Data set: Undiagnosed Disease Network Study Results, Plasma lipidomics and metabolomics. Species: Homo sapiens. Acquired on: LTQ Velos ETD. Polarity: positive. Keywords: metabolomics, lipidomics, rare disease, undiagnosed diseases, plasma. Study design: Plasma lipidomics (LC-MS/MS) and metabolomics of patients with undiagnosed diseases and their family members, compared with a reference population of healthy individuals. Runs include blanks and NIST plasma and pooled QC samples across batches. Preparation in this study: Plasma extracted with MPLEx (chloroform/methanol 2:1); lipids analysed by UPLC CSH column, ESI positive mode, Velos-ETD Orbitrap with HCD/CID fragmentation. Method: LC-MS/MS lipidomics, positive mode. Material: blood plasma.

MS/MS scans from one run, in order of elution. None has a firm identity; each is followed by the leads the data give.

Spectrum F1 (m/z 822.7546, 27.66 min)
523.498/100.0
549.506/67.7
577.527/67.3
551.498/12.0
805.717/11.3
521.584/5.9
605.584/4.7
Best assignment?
Best ion formula, uncertain: C51H100NO6+. A better scan would help confirm this.

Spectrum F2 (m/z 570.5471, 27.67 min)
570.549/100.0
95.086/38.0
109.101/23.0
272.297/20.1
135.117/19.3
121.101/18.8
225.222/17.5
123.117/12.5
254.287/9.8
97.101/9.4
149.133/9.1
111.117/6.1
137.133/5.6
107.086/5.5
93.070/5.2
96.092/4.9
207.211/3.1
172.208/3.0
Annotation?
Best ion formula, uncertain: C35H72NO4+. A better scan would help confirm this. Estimated probability 0.61.
Annotated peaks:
570.549 C35H72NO4+ precursor
225.222 C15H29O+
207.211 C15H27+
149.133 C11H17+
137.133 C10H17+
135.117 C10H15+
123.117 C9H15+
121.101 C9H13+
111.117 C8H15+
109.101 C8H13+
107.086 C8H11+
97.101 C7H13+
95.086 C7H11+
93.070 C7H9+

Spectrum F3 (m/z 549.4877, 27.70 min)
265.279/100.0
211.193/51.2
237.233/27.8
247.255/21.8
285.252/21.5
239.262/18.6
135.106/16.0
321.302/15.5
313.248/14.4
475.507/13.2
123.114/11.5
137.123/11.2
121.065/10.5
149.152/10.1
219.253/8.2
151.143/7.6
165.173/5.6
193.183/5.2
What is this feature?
Composition C35H65O4+; not identified further. A better scan would help confirm this.

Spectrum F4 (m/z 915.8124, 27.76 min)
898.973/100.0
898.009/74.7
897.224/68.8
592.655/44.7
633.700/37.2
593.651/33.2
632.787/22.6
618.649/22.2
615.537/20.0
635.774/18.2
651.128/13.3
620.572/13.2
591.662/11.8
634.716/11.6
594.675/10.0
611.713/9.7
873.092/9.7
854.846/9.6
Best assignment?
Best ion formula, uncertain: C57H107N2O6+. Another ion of the same compound would help confirm this.

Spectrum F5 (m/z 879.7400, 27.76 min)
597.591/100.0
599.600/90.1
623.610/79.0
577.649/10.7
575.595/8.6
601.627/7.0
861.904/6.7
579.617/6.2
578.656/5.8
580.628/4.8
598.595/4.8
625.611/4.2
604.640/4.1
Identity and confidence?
Composition C55H100NaO6+; not identified further. Class: Glycerolipids. A better scan would help confirm this. Estimated probability 0.96.
Annotated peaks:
623.610 C42H80NaO+
599.600 C38H79O4+

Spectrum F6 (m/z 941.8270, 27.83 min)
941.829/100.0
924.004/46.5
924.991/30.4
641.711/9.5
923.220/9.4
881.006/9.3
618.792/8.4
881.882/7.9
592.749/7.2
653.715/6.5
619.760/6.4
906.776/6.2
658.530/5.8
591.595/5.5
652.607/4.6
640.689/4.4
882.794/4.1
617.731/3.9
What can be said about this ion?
Best ion formula, uncertain: C59H109N2O6+. Another ion of the same compound would help confirm this.

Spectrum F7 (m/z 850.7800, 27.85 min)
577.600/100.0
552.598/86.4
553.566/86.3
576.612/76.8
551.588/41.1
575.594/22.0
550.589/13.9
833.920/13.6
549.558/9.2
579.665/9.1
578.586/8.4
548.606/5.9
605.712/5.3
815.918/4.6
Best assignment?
Best ion formula, uncertain: C53H102NO6+. What was isolated is the M+2 isotope of that ion.

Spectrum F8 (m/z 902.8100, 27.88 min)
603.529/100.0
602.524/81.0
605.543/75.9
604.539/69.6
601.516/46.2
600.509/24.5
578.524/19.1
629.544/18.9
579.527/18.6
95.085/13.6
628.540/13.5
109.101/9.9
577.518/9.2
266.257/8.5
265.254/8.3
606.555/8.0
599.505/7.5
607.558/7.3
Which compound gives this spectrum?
Composition C57H106NO6+; not identified further. What was isolated is the M+2 isotope of that ion.

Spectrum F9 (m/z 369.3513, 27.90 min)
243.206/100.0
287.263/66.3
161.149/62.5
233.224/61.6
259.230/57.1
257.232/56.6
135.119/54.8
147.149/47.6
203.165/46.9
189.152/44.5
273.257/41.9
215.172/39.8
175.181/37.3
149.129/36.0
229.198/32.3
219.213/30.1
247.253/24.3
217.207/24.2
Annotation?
Best ion formula, uncertain: C27H45+. A better scan would help confirm this. Some main peaks are unassigned, so the spectrum may be mixed.

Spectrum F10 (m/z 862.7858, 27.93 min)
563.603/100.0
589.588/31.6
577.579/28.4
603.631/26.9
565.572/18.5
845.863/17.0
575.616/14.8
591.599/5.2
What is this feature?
Best ion formula, uncertain: C54H104NO6+. Estimated probability 0.72.
Annotated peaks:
575.616 C40H79O+

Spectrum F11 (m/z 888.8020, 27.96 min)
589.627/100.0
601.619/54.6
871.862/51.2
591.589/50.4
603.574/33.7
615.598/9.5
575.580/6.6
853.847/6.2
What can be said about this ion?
Best ion formula, uncertain: C56H106NO6+. A better scan would help confirm this. Estimated probability 0.79.
Annotated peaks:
603.574 C40H75O3+
589.627 C41H81O+
575.580 C39H75O2+

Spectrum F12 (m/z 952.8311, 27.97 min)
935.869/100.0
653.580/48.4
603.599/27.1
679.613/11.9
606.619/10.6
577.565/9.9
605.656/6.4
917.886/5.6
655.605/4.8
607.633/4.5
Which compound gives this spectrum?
Best ion formula, uncertain: C61H110NO6+. A better scan would help confirm this. Some main peaks are unassigned, so the spectrum may be mixed.

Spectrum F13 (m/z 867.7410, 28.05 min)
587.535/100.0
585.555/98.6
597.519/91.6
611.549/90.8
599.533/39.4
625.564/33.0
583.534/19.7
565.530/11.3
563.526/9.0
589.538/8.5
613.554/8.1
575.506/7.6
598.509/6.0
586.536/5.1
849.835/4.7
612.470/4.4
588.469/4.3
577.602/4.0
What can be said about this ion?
Composition C54H100NaO6+; not identified further. A better scan would help confirm this.

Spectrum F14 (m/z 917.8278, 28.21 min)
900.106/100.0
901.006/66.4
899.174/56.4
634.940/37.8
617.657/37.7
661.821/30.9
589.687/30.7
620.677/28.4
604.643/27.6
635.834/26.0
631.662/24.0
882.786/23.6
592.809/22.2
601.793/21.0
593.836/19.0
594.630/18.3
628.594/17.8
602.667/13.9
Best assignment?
Best ion formula, uncertain: C57H109N2O6+. A better scan would help confirm this.

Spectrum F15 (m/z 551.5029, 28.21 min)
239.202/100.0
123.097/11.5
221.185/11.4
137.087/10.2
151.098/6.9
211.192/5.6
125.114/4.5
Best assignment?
Composition C35H67O4+; not identified further. Class: Glycerolipids. A better scan would help confirm this. Estimated probability 0.98.
Annotated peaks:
239.202 C15H27O2+
